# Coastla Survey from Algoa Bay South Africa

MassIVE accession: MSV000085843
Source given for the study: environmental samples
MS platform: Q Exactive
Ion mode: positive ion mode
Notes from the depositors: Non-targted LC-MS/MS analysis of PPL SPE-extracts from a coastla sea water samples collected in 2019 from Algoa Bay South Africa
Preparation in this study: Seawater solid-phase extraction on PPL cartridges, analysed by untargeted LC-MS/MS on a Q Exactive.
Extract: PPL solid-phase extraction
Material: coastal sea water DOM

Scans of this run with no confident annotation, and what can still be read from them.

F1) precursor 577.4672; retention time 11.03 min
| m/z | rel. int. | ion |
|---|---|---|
| 81.070 | 595 | C6H9+ |
| 83.086 | 656 | C6H11+ |
| 85.065 | 75 | C5H9O+ |
| 85.102 | 131 | C6H13+ |
| 95.086 | 632 | C7H11+ |
| 97.102 | 999 | C7H13+ |
| 109.101 | 470 | C8H13+ |
| 111.117 | 563 | C8H15+ |
| 123.117 | 300 | C9H15+ |
| 125.133 | 206 | C9H17+ |
| 137.132 | 150 | C10H17+ |
| 139.148 | 55 | C10H19+ |
| 151.148 | 88 | C11H19+ |
| 165.164 | 43 | C12H21+ |
| 361.383 | 136 |  |
| 379.393 | 545 | C26H51O+ |
Interpretation: Likely CC(O)CCCCCCCCCCCCCCCCCCCCCC(O)CCOC1OC(CO)C(O)C(O)C1O or a close isomer (C32H64O8, [M+H]+). Likely class: Fatty Acyls.
Ranked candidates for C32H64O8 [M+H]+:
  CC(O)CCCCCCCCCCCCCCCCCCCCCC(O)CCOC1OC(CO)C(O)C(O)C1O, p=0.77
  none of these, p=0.23

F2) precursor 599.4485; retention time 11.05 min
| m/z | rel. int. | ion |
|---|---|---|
| 81.070 | 51 | C6H9+ |
| 93.071 | 70 | C7H9+ |
| 95.086 | 76 | C7H11+ |
| 105.070 | 55 | C8H9+ |
| 107.086 | 100 | C8H11+ |
| 109.101 | 114 | C8H13+ |
| 119.086 | 122 | C9H11+ |
| 121.101 | 91 |  |
| 131.086 | 52 | C10H11+ |
| 133.101 | 64 | C10H13+ |
| 135.080 | 42 | C9H11O+ |
| 137.096 | 44 | C9H13O+ |
| 139.112 | 39 | C9H15O+ |
| 143.086 | 42 | C11H11+ |
| 145.101 | 117 | C11H13+ |
| 147.080 | 46 | C10H11O+ |
| 157.101 | 86 | C12H13+ |
| 159.117 | 57 | C12H15+ |
| 165.091 | 92 | C10H13O2+ |
| 169.101 | 46 | C13H13+ |
| 171.117 | 81 | C13H15+ |
| 173.132 | 45 | C13H17+ |
| 181.122 | 41 | C11H17O2+ |
| 183.117 | 47 | C14H15+ |
| 203.143 | 64 | C14H19O+ |
| 209.133 | 52 | C16H17+ |
| 221.153 | 203 | C14H21O2+ |
| 599.451 | 999 | C32H64NaO8+ precursor |
Interpretation: Likely CC(O)CCCCCCCCCCCCCCCCCCCCCC(O)CCOC1OC(CO)C(O)C(O)C1O or a close isomer (C32H64O8, [M+Na]+). Likely class: Fatty Acyls. This ion alone may not settle the call.

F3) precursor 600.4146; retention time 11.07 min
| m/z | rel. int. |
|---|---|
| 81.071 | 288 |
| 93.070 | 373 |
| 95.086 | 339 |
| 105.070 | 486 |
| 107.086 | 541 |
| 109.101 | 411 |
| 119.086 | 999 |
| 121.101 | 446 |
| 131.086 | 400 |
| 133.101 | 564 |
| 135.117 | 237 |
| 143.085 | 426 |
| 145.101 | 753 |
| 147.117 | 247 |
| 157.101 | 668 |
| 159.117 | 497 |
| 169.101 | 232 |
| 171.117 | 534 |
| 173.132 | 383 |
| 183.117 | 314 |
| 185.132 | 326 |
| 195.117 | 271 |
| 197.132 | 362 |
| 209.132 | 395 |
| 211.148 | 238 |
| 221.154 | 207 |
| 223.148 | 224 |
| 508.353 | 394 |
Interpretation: Ion formula probably C40H55O4+. What was isolated is the M+1 isotope of that ion.

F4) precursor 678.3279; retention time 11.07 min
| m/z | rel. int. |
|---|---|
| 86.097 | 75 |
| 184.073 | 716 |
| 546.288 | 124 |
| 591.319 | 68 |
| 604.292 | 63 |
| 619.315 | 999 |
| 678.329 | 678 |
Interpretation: Mass differences fit C5H8O4 to 546.288. Low-mass fragments fit 86.097 C5H12N+.

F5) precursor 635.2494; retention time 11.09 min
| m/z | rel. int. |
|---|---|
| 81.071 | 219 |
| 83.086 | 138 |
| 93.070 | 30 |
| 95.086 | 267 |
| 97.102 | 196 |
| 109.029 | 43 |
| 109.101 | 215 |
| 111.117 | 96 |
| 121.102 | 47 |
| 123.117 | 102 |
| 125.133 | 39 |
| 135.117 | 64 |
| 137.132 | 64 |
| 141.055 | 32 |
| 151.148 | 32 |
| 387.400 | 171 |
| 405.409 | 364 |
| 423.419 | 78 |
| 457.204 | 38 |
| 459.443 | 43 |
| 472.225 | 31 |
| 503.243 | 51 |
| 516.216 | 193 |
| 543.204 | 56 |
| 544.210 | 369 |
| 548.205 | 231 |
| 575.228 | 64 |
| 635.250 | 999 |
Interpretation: Low-mass fragments fit 151.148 C11H19+, 141.055 C7H9O3+, 137.132 C10H17+, 135.117 C10H15+, 125.133 C9H17+, 123.117 C9H15+, 111.117 C8H15+, 109.101 C8H13+, 109.029 C6H5O2+, 97.102 C7H13+, 95.086 C7H11+, 93.070 C7H9+, 83.086 C6H11+.

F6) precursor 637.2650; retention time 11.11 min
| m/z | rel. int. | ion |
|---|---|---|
| 86.097 | 18 | C5H12N+ |
| 446.248 | 16 | C32H32NO+ |
| 459.216 | 16 | C29H31O5+ |
| 499.214 | 16 |  |
| 505.262 | 31 | C32H33N4O2+ |
| 518.231 | 113 |  |
| 545.214 | 32 |  |
| 546.226 | 322 | C30H32N3O7+ (loss of C6H5N) |
| 550.220 | 212 | C32H30N4O5+• |
| 559.232 | 44 | C31H33N3O7+• |
| 577.245 | 62 | C34H33N4O5+ (loss of C2H4O2) |
| 605.239 | 16 | C35H33N4O6+ (loss of CH4O) |
| 619.257 | 17 | C36H35N4O6+ (loss of H2O) |
| 637.265 | 999 | C36H37N4O7+ precursor |
Interpretation: Ion formula probably C36H37N4O7+. The call may need more than this one scan.

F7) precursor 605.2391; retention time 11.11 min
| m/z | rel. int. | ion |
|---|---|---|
| 471.177 | 39 |  |
| 473.245 | 39 |  |
| 484.228 | 39 | C34H30NO2+ |
| 485.196 | 48 | C30H29O6+ |
| 486.204 | 65 | C28H28N3O5+ |
| 490.237 | 32 | C33H32NO3+ |
| 499.213 | 72 |  |
| 500.222 | 405 | C34H30NO3+ |
| 501.228 | 363 |  |
| 514.199 | 34 | C29H28N3O6+ (loss of C6H5N) |
| 522.226 | 46 |  |
| 527.208 | 38 | C33H27N4O3+ (loss of C2H6O3) |
| 528.215 | 50 | C30H30N3O6+ (loss of C5H3N) |
| 529.223 | 594 | C33H29N4O3+ (loss of C2H4O3) |
| 531.203 | 80 | C32H27N4O4+ (loss of C3H6O2) |
| 545.218 | 145 | C33H29N4O4+ (loss of C2H4O2) |
| 546.226 | 59 |  |
| 605.239 | 999 | C35H33N4O6+ precursor |
Interpretation: [M+H]+ of C35H32N4O6; best candidate, uncertain: C=Cc1c(C)c2cc3nc(c4c5[nH]c(cc6nc(cc1[nH]2)C(C)=C6CC)c(C)c5C(=O)C4(O)C(=O)OC)C(C=CC(=O)O)=C3C. Likely class: Tetrapyrroles and derivatives.
Ranked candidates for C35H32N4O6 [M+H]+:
  C=Cc1c(C)c2cc3nc(c4c5[nH]c(cc6nc(cc1[nH]2)C(C)=C6CC)c(C)c5C(=O)C4(O)C(=O)OC)C(C=CC(=O)O)=C3C, p=0.55
  none of these, p=0.45

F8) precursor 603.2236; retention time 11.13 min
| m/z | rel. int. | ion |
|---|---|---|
| 81.071 | 31 | C6H9+ |
| 109.101 | 204 | C8H13+ |
| 110.105 | 65 |  |
| 119.086 | 32 | C9H11+ |
| 471.216 | 40 |  |
| 482.217 | 28 |  |
| 483.183 | 56 | C31H23N4O2+ |
| 484.190 | 64 | C33H26NO3+ |
| 488.218 | 32 |  |
| 497.197 | 31 |  |
| 498.205 | 322 |  |
| 499.146 | 27 |  |
| 499.213 | 310 |  |
| 520.210 | 38 |  |
| 525.194 | 48 |  |
| 526.199 | 68 | C30H28N3O6+ (loss of C5H3N) |
| 527.208 | 596 | C33H27N4O3+ (loss of C2H4O3) |
| 528.180 | 26 |  |
| 529.187 | 68 | C32H25N4O4+ (loss of C3H6O2) |
| 543.204 | 52 | C33H27N4O4+ (loss of C2H4O2) |
| 544.211 | 41 |  |
| 603.224 | 999 | C35H31N4O6+ precursor |
Interpretation: Ion formula probably C35H31N4O6+. This ion alone may not settle the call.

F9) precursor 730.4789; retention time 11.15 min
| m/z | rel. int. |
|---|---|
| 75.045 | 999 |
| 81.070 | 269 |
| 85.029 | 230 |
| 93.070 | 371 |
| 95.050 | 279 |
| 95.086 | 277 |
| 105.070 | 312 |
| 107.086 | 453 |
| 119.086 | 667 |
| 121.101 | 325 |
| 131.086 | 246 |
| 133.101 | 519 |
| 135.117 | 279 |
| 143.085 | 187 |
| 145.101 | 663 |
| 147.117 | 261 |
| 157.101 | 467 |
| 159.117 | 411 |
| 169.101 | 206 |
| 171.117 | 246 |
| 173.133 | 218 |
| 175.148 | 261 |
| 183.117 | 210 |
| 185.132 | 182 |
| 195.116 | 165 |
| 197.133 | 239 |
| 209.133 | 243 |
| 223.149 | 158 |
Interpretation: Low-mass fragments fit 173.133 C13H17+, 171.117 C13H15+, 159.117 C12H15+, 157.101 C12H13+, 147.117 C11H15+, 145.101 C11H13+, 143.085 C11H11+, 135.117 C10H15+, 133.101 C10H13+, 131.086 C10H11+, 119.086 C9H11+, 107.086 C8H11+, 105.070 C8H9+, 95.086 C7H11+, 95.050 C6H7O+, 93.070 C7H9+, 85.029 C4H5O2+, 81.070 C6H9+, 75.045 C3H7O2+. Formula candidates: C42H69NO7P+, score 0.27.

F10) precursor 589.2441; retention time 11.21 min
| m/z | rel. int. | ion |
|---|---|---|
| 88.031 | 6 |  |
| 99.094 | 6 |  |
| 109.101 | 7 | C8H13+ |
| 316.695 | 8 |  |
| 390.773 | 8 |  |
| 409.346 | 20 |  |
| 425.943 | 8 |  |
| 443.221 | 11 |  |
| 456.231 | 8 |  |
| 470.210 | 11 |  |
| 471.218 | 25 |  |
| 472.225 | 8 |  |
| 473.231 | 9 |  |
| 483.217 | 19 |  |
| 485.233 | 97 |  |
| 487.209 | 8 |  |
| 501.229 | 10 | C32H29N4O2+ (loss of C3H4O3) |
| 513.228 | 14 | C33H29N4O2+ (loss of C2H4O3) |
| 515.204 | 10 |  |
| 529.223 | 145 | C33H29N4O3+ (loss of C2H4O2) |
| 530.234 | 29 |  |
| 540.067 | 9 |  |
| 565.616 | 7 |  |
| 586.906 | 7 |  |
| 589.244 | 999 | C35H33N4O5+ precursor |
Interpretation: Ion formula probably C35H33N4O5+.
Ranked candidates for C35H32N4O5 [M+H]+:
  C=CC1=C(C)c2cc3[nH]c(c(C=CC(=O)O)c3C)c3c4nc(cc5[nH]c(cc1n2)c(C)c5CC)C(C)=C4C(=O)C3C(=O)OC, p=0.27
  none of these, p=0.73

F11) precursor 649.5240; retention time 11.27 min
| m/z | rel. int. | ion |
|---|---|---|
| 79.055 | 55 | C6H7+ |
| 81.070 | 695 | C6H9+ |
| 83.086 | 489 | C6H11+ |
| 85.065 | 58 | C5H9O+ |
| 85.102 | 74 | C6H13+ |
| 93.070 | 51 | C7H9+ |
| 95.086 | 767 | C7H11+ |
| 97.102 | 692 | C7H13+ |
| 107.086 | 45 | C8H11+ |
| 109.101 | 545 | C8H13+ |
| 111.117 | 363 | C8H15+ |
| 121.101 | 119 |  |
| 123.117 | 319 | C9H15+ |
| 125.133 | 123 | C9H17+ |
| 135.117 | 117 | C10H15+ |
| 137.132 | 158 | C10H17+ |
| 149.132 | 60 | C11H17+ |
| 151.148 | 82 | C11H19+ |
| 165.164 | 43 | C12H21+ |
| 407.425 | 49 | C28H55O+ |
| 415.430 | 460 |  |
| 433.440 | 999 |  |
| 451.450 | 139 | C30H59O2+ |
| 487.472 | 43 | C30H63O4+ |
Interpretation: Ion formula C36H73O9+; adduct and structure open. Likely class: Fatty Acyls.

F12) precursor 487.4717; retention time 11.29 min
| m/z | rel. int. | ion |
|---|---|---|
| 79.055 | 78 | C6H7+ |
| 81.070 | 794 | C6H9+ |
| 83.086 | 497 | C6H11+ |
| 85.065 | 79 | C5H9O+ |
| 85.102 | 56 | C6H13+ |
| 93.071 | 55 | C7H9+ |
| 95.086 | 999 | C7H11+ |
| 97.102 | 655 | C7H13+ |
| 107.086 | 47 | C8H11+ |
| 109.102 | 670 | C8H13+ |
| 111.117 | 342 | C8H15+ |
| 121.102 | 138 |  |
| 123.117 | 292 | C9H15+ |
| 125.133 | 106 | C9H17+ |
| 135.117 | 136 | C10H15+ |
| 137.133 | 178 | C10H17+ |
| 149.133 | 69 | C11H17+ |
| 151.148 | 74 | C11H19+ |
| 165.164 | 41 | C12H21+ |
| 415.430 | 262 | C30H55+ (loss of H8O4) |
| 433.440 | 588 | C30H57O+ (loss of 3 H2O) |
Interpretation: Tentatively triacontane-1,3,27,29-tetrol, CC(O)CC(O)CCCCCCCCCCCCCCCCCCCCCCCC(O)CCO or a related isomer (C30H62O4, [M+H]+). Likely class: Fatty Acyls.
Ranked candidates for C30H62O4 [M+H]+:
  triacontane-1,3,27,29-tetrol, CC(O)CC(O)CCCCCCCCCCCCCCCCCCCCCCCC(O)CCO, p=0.14
  none of these, p=0.86

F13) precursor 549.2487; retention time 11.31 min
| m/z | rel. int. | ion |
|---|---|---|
| 421.239 | 22 |  |
| 448.225 | 85 | C29H28N4O+• |
| 462.245 | 19 |  |
| 477.265 | 434 | C31H33N4O+ (loss of C2O3) |
| 493.220 | 32 |  |
| 503.244 | 200 | C32H31N4O2+ (loss of CH2O2) |
| 504.253 | 39 |  |
| 505.259 | 262 | C32H33N4O2+ (loss of CO2) |
| 521.255 | 37 | C32H33N4O3+ (loss of CO) |
| 531.239 | 49 | C33H31N4O3+ (loss of H2O) |
| 549.249 | 999 | C33H33N4O4+ precursor |
Interpretation: Tentatively C=Cc1c(C)c2cc3nc4c5c6nc(cc7[nH]c(cc1[nH]2)c(C)c7CC)C(C)=C6C(=O)OC5(O)C(=O)CCC4C3C or a related isomer (C33H32N4O4, [M+H]+). Likely class: Tetrapyrroles and derivatives.
Ranked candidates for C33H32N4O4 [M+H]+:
  C=Cc1c(C)c2cc3nc4c5c6nc(cc7[nH]c(cc1[nH]2)c(C)c7CC)C(C)=C6C(=O)OC5(O)C(=O)CCC4C3C, p=0.35
  C=CC1=C(C)c2cc3[nH]c(c4c5[nH]c(cc6nc(cc1n2)C(C)=C6CC)c(C)c5C(=O)OC4=O)C(CCC=O)C3C (in silico), p=0.04
  none of these, p=0.61

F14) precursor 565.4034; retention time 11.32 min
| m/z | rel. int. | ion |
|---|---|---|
| 81.070 | 153 | C6H9+ |
| 93.070 | 152 | C7H9+ |
| 95.086 | 178 | C7H11+ |
| 105.070 | 227 | C8H9+ |
| 107.086 | 211 | C8H11+ |
| 109.101 | 154 | C8H13+ |
| 119.086 | 317 | C9H11+ |
| 121.101 | 228 |  |
| 131.086 | 123 | C10H11+ |
| 133.101 | 279 | C10H13+ |
| 135.117 | 232 | C10H15+ |
| 143.085 | 124 | C11H11+ |
| 145.101 | 315 | C11H13+ |
| 157.101 | 239 | C12H13+ |
| 159.117 | 157 | C12H15+ |
| 169.101 | 112 | C13H13+ |
| 171.116 | 175 | C13H15+ |
| 173.133 | 159 | C13H17+ |
| 175.148 | 116 | C13H19+ |
| 183.117 | 120 | C14H15+ |
| 187.148 | 154 | C14H19+ |
| 197.132 | 115 |  |
| 209.132 | 122 | C16H17+ |
| 505.216 | 117 |  |
| 515.245 | 115 |  |
| 516.251 | 499 |  |
| 533.255 | 999 |  |
| 537.249 | 126 |  |
Interpretation: C40H53O2+; most likely C40H52O2 as [M+H]+. No structure assigned. Likely class: Prenol lipids.
Ranked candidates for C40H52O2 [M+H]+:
  CC(C#CC1=C(C)CC(O)CC1(C)C)=CC=CC(C)=CC=CC=C(C)C=CC=C(C)C#CC1C(C)=CC(O)CC1(C)C, p=0.21
  CC(C=CC=C(C)C=CC1=C(C)CCCC1(C)C)=CC=CC=C(C)C=C1C=C(C=CC2=C(C)CCCC2(C)C)C(=O)O1, p=0.04
  none of these, p=0.75

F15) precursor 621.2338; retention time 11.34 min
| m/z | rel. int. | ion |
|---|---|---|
| 457.205 | 52 |  |
| 460.225 | 43 |  |
| 461.233 | 225 |  |
| 471.219 | 58 |  |
| 472.226 | 232 |  |
| 487.216 | 73 |  |
| 488.219 | 76 |  |
| 489.228 | 250 |  |
| 515.207 | 81 |  |
| 516.216 | 130 |  |
| 533.218 | 986 | C32H29N4O4+ (loss of C3H4O3) |
| 562.222 | 48 |  |
| 577.244 | 65 | C34H33N4O5+ (loss of CO2) |
| 603.224 | 317 | C35H31N4O6+ (loss of H2O) |
| 621.234 | 999 | C35H33N4O7+ precursor |
Interpretation: C35H33N4O7+; most likely C35H32N4O7 as [M+H]+. No structure assigned. Likely class: Tetrapyrroles and derivatives.

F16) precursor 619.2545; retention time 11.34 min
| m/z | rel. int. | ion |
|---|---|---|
| 455.185 | 23 |  |
| 458.210 | 25 |  |
| 459.217 | 65 |  |
| 469.201 | 33 | C30H29O5+ |
| 470.211 | 108 |  |
| 485.197 | 37 |  |
| 486.206 | 47 | C33H28NO3+ |
| 487.212 | 102 |  |
| 499.216 | 51 |  |
| 500.221 | 146 |  |
| 501.227 | 77 |  |
| 513.193 | 34 | C32H25N4O3+ |
| 514.200 | 63 | C32H26N4O3+• |
| 527.207 | 39 | C33H27N4O3+ (loss of C3H8O3) |
| 531.203 | 507 | C32H27N4O4+ (loss of C4H8O2) |
| 545.218 | 235 | C33H29N4O4+ (loss of C3H6O2) |
| 560.249 | 42 |  |
| 575.229 | 31 | C34H31N4O5+ (loss of C2H4O) |
| 601.207 | 160 |  |
| 619.254 | 999 | C36H35N4O6+ precursor |
Interpretation: Ion formula probably C36H35N4O6+.

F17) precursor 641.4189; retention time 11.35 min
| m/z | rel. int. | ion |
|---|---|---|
| 93.070 | 101 | C7H9+ |
| 105.070 | 132 | C8H9+ |
| 107.086 | 125 | C8H11+ |
| 109.101 | 297 | C8H13+ |
| 119.086 | 178 | C9H11+ |
| 121.101 | 185 |  |
| 133.101 | 134 | C10H13+ |
| 143.085 | 124 | C11H11+ |
| 145.101 | 151 | C11H13+ |
| 147.080 | 129 | C10H11O+ |
| 149.096 | 107 | C10H13O+ |
| 157.101 | 192 | C12H13+ |
| 165.091 | 158 | C10H13O2+ |
| 169.101 | 115 | C13H13+ |
| 171.117 | 122 | C13H15+ |
| 197.132 | 95 | C15H17+ |
| 203.143 | 122 | C14H19O+ |
| 215.143 | 127 | C15H19O+ |
| 221.155 | 174 | C14H21O2+ |
| 467.235 | 190 |  |
| 505.251 | 172 |  |
| 523.261 | 156 |  |
| 549.357 | 176 | C35H49O5+ (loss of C7H8) |
| 566.248 | 161 |  |
| 567.250 | 999 |  |
| 582.274 | 152 |  |
| 609.261 | 121 |  |
| 641.418 | 153 | C42H57O5+ precursor |
Interpretation: C42H57O5+; most likely C42H56O5 as [M+H]+. No structure assigned. This scan alone may not settle the call.
Ranked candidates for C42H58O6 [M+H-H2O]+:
  Fucoxanthin, CC(=O)OC1CC(C)(C)C(=C=CC(C)=CC=CC(C)=CC=CC=C(C)C=CC=C(C)C(=O)CC23OC2(C)CC(O)CC3(C)C)C(C)(O)C1, p=0.18
  none of these, p=0.82

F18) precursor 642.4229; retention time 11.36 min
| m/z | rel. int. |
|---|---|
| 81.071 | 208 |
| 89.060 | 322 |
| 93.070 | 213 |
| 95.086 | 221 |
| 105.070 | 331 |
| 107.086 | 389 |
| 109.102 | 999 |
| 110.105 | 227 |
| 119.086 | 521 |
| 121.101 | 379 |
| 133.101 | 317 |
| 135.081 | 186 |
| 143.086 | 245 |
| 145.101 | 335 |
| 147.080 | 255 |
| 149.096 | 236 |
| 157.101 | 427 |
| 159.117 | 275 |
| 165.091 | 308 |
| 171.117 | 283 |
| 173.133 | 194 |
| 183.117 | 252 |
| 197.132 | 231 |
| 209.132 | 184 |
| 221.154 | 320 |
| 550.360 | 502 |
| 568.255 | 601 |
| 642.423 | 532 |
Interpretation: Ion formula probably C42H57O5+. What was isolated is the M+1 isotope of that ion.

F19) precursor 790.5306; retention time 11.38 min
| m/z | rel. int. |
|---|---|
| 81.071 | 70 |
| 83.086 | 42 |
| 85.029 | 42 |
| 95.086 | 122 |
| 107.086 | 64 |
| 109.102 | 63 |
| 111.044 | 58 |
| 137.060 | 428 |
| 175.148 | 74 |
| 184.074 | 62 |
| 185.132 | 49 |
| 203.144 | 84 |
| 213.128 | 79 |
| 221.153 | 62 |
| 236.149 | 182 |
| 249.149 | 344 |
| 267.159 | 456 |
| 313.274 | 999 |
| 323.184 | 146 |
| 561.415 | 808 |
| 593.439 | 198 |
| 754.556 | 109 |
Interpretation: Mass differences fit HCl to 754.556. Low-mass fragments fit 111.044 C6H7O2+, 109.102 C8H13+, 107.086 C8H11+, 95.086 C7H11+.
